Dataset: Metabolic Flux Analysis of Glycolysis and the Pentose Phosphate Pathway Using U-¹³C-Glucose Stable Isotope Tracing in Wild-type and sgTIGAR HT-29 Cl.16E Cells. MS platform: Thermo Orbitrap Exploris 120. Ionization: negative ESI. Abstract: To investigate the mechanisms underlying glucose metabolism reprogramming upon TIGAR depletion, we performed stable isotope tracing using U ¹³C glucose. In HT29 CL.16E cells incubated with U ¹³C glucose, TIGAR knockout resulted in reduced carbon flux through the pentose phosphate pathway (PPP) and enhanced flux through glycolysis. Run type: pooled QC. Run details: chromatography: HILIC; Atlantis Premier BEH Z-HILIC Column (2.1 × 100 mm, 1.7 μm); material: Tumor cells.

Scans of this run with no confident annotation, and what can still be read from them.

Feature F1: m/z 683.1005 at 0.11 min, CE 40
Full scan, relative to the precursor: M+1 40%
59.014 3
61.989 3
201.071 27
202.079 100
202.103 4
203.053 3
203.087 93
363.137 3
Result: Ranked ion formulas (unconfirmed): C38H18F3N4O4S-, score 0.11.

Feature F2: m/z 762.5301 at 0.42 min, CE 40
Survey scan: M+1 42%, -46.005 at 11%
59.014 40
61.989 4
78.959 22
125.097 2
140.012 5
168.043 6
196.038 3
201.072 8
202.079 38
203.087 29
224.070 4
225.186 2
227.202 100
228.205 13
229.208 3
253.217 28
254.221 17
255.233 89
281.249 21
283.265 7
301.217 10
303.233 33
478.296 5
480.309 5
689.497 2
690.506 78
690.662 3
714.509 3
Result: Ion formula probably C40H77NO10P-. Confidence 0.51.
Fragment ions: 59.014 = C2H3O2-; 78.959 = O3P-; 140.012 = C2H7NO4P-; 168.043 = C4H11NO4P-; 227.202 = C14H27O2-; 253.217 = C16H29O2-; 255.233 = C16H31O2-; 281.249 = C18H33O2-; 283.265 = C18H35O2-; 301.217 = C20H29O2-; 303.233 = C20H31O2-; 480.309 = C23H47NO7P-; 690.506 = C37H73NO8P- loss of C3H4O2

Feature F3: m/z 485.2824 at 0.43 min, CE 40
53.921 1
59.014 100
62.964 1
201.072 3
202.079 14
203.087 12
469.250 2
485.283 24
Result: Ion formula probably C29H42O4P-. A better scan would help confirm this. The spectrum may be mixed.
